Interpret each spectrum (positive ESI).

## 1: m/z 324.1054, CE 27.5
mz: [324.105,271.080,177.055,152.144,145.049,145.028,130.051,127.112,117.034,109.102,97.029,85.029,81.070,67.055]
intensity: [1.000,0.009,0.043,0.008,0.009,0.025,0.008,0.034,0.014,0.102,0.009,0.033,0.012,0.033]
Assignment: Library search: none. Ranked ion formulas (unconfirmed): C13H19NNaO7+, score 0.72. If right, neutral C13H19NO7, [M+Na]+. Assuming C13H19NNaO7+: main product ions: 177.055 C10H9O3+, 152.144 C10H18N+, 145.049 C6H9O4+, 145.028 C9H5O2+, 130.051 C5H8NO3+, 127.112 C8H15O+, 117.034 C8H5O+, 109.102 C8H13+, 97.029 C5H5O2+, 85.029 C4H5O2+, 81.070 C6H9+, 67.055 C5H7+.

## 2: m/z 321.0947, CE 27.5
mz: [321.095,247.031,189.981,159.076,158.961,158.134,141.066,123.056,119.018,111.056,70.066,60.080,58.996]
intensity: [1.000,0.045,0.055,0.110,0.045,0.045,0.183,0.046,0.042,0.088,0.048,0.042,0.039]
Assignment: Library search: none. No formula scored well. Small ions: 141.066 C6H9N2O2+, 111.056 C5H7N2O+.

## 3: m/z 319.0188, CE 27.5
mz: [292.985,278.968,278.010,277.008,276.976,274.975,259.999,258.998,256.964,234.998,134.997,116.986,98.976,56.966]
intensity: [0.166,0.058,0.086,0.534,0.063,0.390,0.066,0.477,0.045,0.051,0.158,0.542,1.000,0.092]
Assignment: Likely calcium adduct ion: CaC13H13NO4S+. (p = 0.59).

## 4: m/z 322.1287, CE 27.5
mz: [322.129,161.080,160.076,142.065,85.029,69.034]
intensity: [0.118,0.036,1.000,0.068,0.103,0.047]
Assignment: C16H20NO6+; most likely C16H19NO6 as [M+H]+. No structure assigned. (p = 0.85).
Peak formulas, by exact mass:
322.129: precursor
160.076: C10H10NO+
142.065: C10H8N+
85.029: C4H5O2+
69.034: C4H5O+

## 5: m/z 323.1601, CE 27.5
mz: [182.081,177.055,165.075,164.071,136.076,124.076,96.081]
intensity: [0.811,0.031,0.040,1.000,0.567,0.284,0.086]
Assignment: Ion formula probably C16H23N2O5+. (p = 0.51).
Peak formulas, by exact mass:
182.081: C9H12NO3+
164.071: C9H10NO2+
136.076: C8H10NO+
124.076: C7H10NO+
96.081: C6H10N+

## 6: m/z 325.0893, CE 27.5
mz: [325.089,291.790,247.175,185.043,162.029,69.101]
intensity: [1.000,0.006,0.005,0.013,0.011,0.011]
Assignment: Ion formula probably C13H18NaO8+. (p = 0.81).
Candidates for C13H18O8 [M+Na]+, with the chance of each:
Tachioside, COc1cc(OC2OC(CO)C(O)C(O)C2O)ccc1O 0.30
COc1ccc(O)c(OC2OC(CO)C(O)C(O)C2O)c1 0.12
COc1cc(O)cc(OC2OC(CO)C(O)C(O)C2O)c1 0.09
not listed 0.49
Peak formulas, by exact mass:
325.089: precursor
185.043: C6H10NaO5+
162.029: C7H7NaO3+•

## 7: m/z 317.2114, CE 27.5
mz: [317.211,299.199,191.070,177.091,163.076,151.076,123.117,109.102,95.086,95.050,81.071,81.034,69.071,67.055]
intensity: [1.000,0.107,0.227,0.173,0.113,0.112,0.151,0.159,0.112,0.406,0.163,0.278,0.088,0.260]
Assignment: C20H29O3+; most likely C20H28O3 as [M+H]+. No structure assigned. (p = 0.89).
Peak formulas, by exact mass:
317.211: precursor
191.070: C11H11O3+
177.091: C11H13O2+
163.076: C10H11O2+
151.076: C9H11O2+
123.117: C9H15+
109.102: C8H13+
95.086: C7H11+
95.050: C6H7O+
81.071: C6H9+
81.034: C5H5O+
69.071: C5H9+
67.055: C5H7+

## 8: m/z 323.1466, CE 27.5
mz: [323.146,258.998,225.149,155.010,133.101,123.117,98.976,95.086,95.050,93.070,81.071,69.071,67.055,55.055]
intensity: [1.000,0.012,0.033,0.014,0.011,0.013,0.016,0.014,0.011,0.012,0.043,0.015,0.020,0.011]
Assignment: Ion formula probably C15H24NaO6+. (p = 0.84).
Peak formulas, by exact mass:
323.146: precursor
225.149: C13H21O3+ loss of C2H3NaO3
133.101: C10H13+
123.117: C9H15+
95.086: C7H11+
95.050: C6H7O+
93.070: C7H9+
81.071: C6H9+
69.071: C5H9+
67.055: C5H7+
55.055: C4H7+

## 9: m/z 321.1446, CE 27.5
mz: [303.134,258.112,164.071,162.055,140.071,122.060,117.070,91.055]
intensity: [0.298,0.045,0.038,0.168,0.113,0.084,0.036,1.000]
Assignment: Ion formula probably C16H21N2O5+. The call may need more than this one scan. (p = 0.66).
Candidates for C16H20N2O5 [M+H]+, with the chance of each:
NC(Cc1cn(C2CC(O)C(CO)O2)c2ccccc12)C(=O)O (in silico) 0.12
not listed 0.88
Peak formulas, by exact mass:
303.134: C16H19N2O4+ loss of H2O
258.112: C15H16NO3+ loss of CH5NO2
162.055: C9H8NO2+
140.071: C7H10NO2+
122.060: C7H8NO+
91.055: C7H7+

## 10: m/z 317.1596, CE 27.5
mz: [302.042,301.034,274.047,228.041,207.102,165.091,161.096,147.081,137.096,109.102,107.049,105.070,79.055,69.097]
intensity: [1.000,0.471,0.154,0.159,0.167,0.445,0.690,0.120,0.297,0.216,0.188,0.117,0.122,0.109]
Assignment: Ion formula probably C15H25O7+. (p = 0.63).
Peak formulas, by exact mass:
207.102: C12H15O3+
165.091: C10H13O2+
161.096: C11H13O+
147.081: C10H11O+
137.096: C9H13O+
109.102: C8H13+
107.049: C7H7O+
105.070: C8H9+
79.055: C6H7+

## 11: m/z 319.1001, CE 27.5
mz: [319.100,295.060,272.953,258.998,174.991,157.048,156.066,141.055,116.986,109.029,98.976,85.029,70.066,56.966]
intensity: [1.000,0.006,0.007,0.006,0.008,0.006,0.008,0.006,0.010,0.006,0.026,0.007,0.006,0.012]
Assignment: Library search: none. No formula scored well. Neutral losses: C6H10O5 to 157.048. Small ions: 141.055 C7H9O3+, 109.029 C6H5O2+, 85.029 C4H5O2+.

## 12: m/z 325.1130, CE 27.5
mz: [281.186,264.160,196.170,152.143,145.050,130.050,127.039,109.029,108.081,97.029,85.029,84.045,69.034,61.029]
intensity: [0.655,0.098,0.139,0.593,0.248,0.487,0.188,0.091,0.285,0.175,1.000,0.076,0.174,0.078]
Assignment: Ion formula C12H21O10+; adduct and structure open.

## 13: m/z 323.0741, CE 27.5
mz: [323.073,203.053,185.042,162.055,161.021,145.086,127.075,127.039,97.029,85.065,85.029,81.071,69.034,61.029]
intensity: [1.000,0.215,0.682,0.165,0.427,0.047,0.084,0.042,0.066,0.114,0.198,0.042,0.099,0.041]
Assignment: [M+Na]+ of C13H16O8; a weak lead is Benzoic acid + 1O, O-Hex, O=C(O)c1ccccc1OC1OC(CO)C(O)C(O)C1O or something close to it. Likely class: Organooxygen compounds. (p = 0.51).
Candidates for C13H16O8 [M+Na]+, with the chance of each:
Benzoic acid + 1O, O-Hex, O=C(O)c1ccccc1OC1OC(CO)C(O)C(O)C1O 0.13
glucosyl salicylate, O=C(OC1OC(CO)C(O)C(O)C1O)c1ccccc1O 0.06
not listed 0.81
Peak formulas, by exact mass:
323.073: precursor
203.053: C6H12NaO6+
185.042: C6H10NaO5+
161.021: C7H6NaO3+
145.086: C7H13O3+
127.075: C7H11O2+
127.039: C6H7O3+
97.029: C5H5O2+
85.065: C5H9O+
85.029: C4H5O2+
81.071: C6H9+
69.034: C4H5O+
61.029: C2H5O2+

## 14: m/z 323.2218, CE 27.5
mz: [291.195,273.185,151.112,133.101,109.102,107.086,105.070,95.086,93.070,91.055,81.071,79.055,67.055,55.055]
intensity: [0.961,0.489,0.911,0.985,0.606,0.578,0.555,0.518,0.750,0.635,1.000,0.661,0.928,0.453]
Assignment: A weak lead: FA 18:4;O2 methyl ester, C19H30O4, [M+H]+. (p = 0.52).
Peak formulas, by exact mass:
291.195: C18H27O3+ loss of CH4O
273.185: C18H25O2+ loss of CH6O2
151.112: C10H15O+
133.101: C10H13+
109.102: C8H13+
107.086: C8H11+
105.070: C8H9+
95.086: C7H11+
93.070: C7H9+
91.055: C7H7+
81.071: C6H9+
79.055: C6H7+
67.055: C5H7+
55.055: C4H7+

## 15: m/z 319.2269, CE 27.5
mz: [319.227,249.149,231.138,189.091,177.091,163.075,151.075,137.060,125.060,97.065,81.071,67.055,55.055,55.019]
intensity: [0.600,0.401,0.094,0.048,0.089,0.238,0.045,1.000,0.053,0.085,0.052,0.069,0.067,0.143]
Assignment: C20H31O3+; most likely C20H30O3 as [M+H]+. No structure assigned. (p = 0.85).
Peak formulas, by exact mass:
319.227: precursor
249.149: C15H21O3+ loss of C5H10
231.138: C15H19O2+ loss of C5H12O
189.091: C12H13O2+
177.091: C11H13O2+
163.075: C10H11O2+
151.075: C9H11O2+
137.060: C8H9O2+
125.060: C7H9O2+
97.065: C6H9O+
81.071: C6H9+
67.055: C5H7+
55.055: C4H7+
55.019: C3H3O+

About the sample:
Source given for the study: Ardisia japonica
Mass spectrometer: Q Exactive
Project: Reference metabolome of Ardisia japonica, several tissues, redundant spectra removed
